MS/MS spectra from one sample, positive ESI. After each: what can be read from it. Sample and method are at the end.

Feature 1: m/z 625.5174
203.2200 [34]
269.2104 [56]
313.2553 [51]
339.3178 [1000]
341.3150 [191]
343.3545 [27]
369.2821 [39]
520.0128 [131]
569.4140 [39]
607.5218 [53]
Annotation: The ion is C41H69O4+. A better scan would help confirm this. Some main peaks are unassigned, so the spectrum may be mixed. tR 2618 s.

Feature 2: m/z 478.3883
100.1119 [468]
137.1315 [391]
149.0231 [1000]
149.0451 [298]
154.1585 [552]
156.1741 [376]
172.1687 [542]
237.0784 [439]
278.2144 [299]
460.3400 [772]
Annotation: Tentative composition C29H52NO4+. tR 2596 s.

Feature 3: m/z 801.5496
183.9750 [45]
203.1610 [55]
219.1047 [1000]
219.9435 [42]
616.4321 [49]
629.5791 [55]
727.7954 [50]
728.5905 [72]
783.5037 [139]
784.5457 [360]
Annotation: Tentative composition C48H73N4O6+. Another ion of the same compound would help confirm this. (p = 0.54). tR 2517 s.
Peaks: 219.1047 = C16H13N+•; 616.4321 = C35H58N3O6+

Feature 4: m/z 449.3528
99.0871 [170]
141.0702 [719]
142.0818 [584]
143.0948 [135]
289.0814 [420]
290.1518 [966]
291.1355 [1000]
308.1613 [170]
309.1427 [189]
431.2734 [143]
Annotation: Fragments with one fitting formula: 141.0702 C11H9+. No confident formula. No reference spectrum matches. tR 2645 s.

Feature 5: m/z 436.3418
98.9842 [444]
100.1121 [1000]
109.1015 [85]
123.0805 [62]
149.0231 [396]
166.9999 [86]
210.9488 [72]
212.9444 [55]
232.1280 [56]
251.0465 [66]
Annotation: Fragments with one fitting formula: 123.0805 C8H11O+, 109.1015 C8H13+, 100.1121 C6H14N+. No confident formula. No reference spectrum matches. tR 2630 s.

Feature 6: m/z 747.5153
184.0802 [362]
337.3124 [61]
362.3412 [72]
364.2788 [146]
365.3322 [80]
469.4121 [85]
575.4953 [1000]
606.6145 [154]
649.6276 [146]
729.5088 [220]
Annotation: C40H76O10P+; most likely C40H75O10P as [M+H]+. No structure assigned. Likely class: Glycerophospholipids. (p = 0.81). tR 2572 s.
Peaks: 729.5088 = C40H74O9P+ (H2O lost)

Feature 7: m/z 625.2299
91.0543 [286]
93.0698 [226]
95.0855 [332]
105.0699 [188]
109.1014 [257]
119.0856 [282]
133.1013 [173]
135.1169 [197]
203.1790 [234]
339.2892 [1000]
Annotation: Fragments with one fitting formula: 135.1169 C10H15+, 133.1013 C10H13+, 119.0856 C9H11+, 109.1014 C8H13+, 105.0699 C8H9+, 95.0855 C7H11+, 93.0698 C7H9+, 91.0543 C7H7+. Possible markers: 91.0543 (benzyl or tropylium). Tentative formulas, best first: C24H42NaO17+ (91% of fragment height); C26H41O17+ (87% of fragment height). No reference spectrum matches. tR 2679 s.

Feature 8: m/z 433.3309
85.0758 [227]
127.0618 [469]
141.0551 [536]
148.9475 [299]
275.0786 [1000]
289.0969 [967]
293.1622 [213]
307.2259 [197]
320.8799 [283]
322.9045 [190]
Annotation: Fragments with one fitting formula: 141.0551 C7H9O3+, 85.0758 C4H9N2+. No confident formula. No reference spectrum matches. tR 2526 s.

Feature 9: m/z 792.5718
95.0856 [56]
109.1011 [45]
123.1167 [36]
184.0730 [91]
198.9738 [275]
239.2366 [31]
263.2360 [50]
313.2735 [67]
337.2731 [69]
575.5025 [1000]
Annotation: Tentative composition C42H83NO10P+. (p = 0.62). tR 2508 s.
Peaks: 95.0856 = C7H11+; 109.1011 = C8H13+; 184.0730 = C5H15NO4P+; 263.2360 = C18H31O+; 313.2735 = C19H37O3+; 337.2731 = C21H37O3+; 575.5025 = C37H67O4+

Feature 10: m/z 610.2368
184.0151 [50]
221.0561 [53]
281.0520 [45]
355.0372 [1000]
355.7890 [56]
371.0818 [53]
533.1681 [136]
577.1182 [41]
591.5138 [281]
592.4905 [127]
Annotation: Reads as siloxane background ion. A better scan would help confirm this. (p = 0.93). tR 2661 s.

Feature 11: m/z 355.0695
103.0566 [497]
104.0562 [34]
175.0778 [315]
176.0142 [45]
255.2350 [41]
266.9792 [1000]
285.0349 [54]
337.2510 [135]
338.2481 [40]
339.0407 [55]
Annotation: Reads as inorganic or metal-containing ion. (p = 0.80). tR 2558 s.

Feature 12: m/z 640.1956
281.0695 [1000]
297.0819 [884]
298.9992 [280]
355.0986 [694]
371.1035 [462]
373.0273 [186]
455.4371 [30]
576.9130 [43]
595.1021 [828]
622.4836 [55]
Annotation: Reads as siloxane background ion. A better scan would help confirm this. (p = 0.93). tR 2540 s.

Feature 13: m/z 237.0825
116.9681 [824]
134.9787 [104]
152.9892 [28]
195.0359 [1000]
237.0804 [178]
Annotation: Probably not a sample metabolite as such: calcium adduct ion, CaC8H21O3S+. (p = 0.93). tR 2506 s.

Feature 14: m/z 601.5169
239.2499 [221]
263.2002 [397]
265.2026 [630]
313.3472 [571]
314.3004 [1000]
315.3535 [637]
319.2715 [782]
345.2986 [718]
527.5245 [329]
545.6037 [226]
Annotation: The ion is C39H69O4+. A better scan would help confirm this. tR 2585 s.

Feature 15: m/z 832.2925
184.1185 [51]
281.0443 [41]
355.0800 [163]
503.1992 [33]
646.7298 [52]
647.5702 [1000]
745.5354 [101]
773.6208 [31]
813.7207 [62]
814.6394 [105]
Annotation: Reads as siloxane background ion. A better scan would help confirm this. (p = 0.93). tR 2561 s.

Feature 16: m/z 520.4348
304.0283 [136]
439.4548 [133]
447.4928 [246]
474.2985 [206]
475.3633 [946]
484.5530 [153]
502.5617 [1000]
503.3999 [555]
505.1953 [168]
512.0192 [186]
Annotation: Tentative composition C32H58NO4+. A better scan would help confirm this. Some main peaks are unassigned, so the spectrum may be mixed. tR 2505 s.

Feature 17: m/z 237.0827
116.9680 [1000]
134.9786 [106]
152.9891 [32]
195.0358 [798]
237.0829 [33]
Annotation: Probably not a sample metabolite as such: calcium adduct ion, CaC8H21O3S+. (p = 0.93). tR 2639 s.

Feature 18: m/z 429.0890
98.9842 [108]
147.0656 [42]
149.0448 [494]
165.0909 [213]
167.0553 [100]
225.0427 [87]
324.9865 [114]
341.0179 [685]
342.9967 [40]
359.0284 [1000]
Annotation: Reads as siloxane background ion. (p = 0.95). tR 2564 s.

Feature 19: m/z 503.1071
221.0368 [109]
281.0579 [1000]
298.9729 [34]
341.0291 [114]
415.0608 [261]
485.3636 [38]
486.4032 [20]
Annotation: Reads as siloxane background ion. A better scan would help confirm this. (p = 0.93). tR 2562 s.

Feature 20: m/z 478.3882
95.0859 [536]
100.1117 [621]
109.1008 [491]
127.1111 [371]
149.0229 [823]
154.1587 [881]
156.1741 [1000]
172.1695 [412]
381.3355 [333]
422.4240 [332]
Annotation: Tentative composition C29H52NO4+. (p = 0.78). tR 2661 s.
Peaks: 95.0859 = C7H11+; 100.1117 = C6H14N+; 109.1008 = C8H13+; 127.1111 = C8H15O+; 149.0229 = C8H5O3+; 154.1587 = C10H20N+; 156.1741 = C10H22N+; 172.1695 = C10H22NO+; 381.3355 = C24H45O3+ (C5H7NO lost)

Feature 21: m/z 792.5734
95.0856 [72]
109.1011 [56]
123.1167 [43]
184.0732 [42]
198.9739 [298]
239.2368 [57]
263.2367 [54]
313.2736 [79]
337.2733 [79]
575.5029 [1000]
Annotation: Tentative composition C42H83NO10P+. (p = 0.62). tR 2571 s.
Peaks: 95.0856 = C7H11+; 109.1011 = C8H13+; 123.1167 = C9H15+; 184.0732 = C5H15NO4P+; 239.2368 = C16H31O+; 263.2367 = C18H31O+; 313.2736 = C19H37O3+; 337.2733 = C21H37O3+; 575.5029 = C37H67O4+

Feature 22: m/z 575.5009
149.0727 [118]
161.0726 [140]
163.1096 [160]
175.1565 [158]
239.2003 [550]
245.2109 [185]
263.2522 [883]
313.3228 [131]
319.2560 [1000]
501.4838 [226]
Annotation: The ion is C37H67O4+. A better scan would help confirm this. tR 2605 s.

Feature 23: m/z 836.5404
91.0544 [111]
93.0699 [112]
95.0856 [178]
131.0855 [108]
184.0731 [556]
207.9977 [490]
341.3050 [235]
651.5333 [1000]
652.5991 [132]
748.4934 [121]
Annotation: The ion is C46H79NO10P+. Likely class: Glycerophospholipids. (p = 1.00). tR 2645 s.
Peaks: 91.0544 = C7H7+; 93.0699 = C7H9+; 95.0856 = C7H11+; 131.0855 = C10H11+; 184.0731 = C5H15NO4P+; 341.3050 = C21H41O3+; 748.4934 = C42H71NO8P+ (C4H8O2 lost)

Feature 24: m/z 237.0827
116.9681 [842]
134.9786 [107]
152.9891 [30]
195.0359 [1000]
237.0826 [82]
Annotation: Probably not a sample metabolite as such: calcium adduct ion, CaC8H21O3S+. (p = 0.93). tR 2574 s.

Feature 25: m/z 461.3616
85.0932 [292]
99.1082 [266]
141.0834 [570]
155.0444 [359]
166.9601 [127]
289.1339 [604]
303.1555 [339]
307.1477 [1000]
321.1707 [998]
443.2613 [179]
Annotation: The ion is C29H49O4+. A better scan would help confirm this. Some main peaks are unassigned, so the spectrum may be mixed. tR 2621 s.

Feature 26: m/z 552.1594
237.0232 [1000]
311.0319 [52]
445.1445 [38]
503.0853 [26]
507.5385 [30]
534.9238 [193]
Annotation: No confident formula. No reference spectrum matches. tR 2510 s.

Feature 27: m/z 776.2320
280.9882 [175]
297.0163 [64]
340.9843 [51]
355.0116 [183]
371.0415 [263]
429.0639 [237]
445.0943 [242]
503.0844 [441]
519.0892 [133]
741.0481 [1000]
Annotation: Reads as siloxane background ion. A better scan would help confirm this. (p = 0.93). tR 2542 s.

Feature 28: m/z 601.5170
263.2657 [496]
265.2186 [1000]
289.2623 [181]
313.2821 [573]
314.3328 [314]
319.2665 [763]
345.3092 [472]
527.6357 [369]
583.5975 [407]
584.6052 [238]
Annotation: Tentative composition C39H69O4+. A better scan would help confirm this. tR 2647 s.

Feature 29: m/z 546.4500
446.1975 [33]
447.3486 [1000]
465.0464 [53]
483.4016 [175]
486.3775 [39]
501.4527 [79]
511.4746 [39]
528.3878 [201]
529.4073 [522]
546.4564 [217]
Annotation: Tentative composition C34H60NO4+. (p = 0.55). tR 2680 s.
Peaks: 447.3486 = C28H47O4+ (C6H13N lost); 546.4564 = C34H60NO4+ (precursor)

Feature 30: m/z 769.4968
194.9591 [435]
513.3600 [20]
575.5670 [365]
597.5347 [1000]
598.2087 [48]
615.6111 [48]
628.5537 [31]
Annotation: Tentative composition C40H75NaO10P+. Another ion of the same compound would help confirm this. tR 2519 s.

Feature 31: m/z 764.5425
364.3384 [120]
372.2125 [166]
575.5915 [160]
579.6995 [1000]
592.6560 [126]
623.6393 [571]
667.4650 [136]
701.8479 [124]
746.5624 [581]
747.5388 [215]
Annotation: Tentative composition C40H79NO10P+. A better scan would help confirm this. Some main peaks are unassigned, so the spectrum may be mixed. tR 2571 s.

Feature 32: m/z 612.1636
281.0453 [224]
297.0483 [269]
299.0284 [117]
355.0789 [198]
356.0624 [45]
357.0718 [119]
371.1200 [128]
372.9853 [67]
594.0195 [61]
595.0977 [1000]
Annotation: Reads as siloxane background ion. A better scan would help confirm this. (p = 0.93). tR 2539 s.

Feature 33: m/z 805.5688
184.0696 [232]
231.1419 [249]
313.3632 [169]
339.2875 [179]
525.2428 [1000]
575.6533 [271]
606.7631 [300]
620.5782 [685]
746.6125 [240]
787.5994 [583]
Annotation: Tentative composition C42H82N2O10P+. Some main peaks are unassigned, so the spectrum may be mixed. tR 2523 s.

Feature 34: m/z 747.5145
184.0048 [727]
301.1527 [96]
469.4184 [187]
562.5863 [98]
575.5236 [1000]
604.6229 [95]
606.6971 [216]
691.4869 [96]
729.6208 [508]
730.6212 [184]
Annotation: Tentative composition C40H76O10P+. A better scan would help confirm this. tR 2512 s.

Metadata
Sample origin: Mus musculus
Mass spectrometer: LTQ Orbitrap Velos Pro
Study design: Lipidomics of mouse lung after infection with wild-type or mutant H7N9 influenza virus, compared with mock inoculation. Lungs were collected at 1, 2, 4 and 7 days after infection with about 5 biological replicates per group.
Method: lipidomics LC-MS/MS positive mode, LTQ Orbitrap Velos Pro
Time: 7 days
Treatment: mock inoculation (PBS)
Material: lung
Title: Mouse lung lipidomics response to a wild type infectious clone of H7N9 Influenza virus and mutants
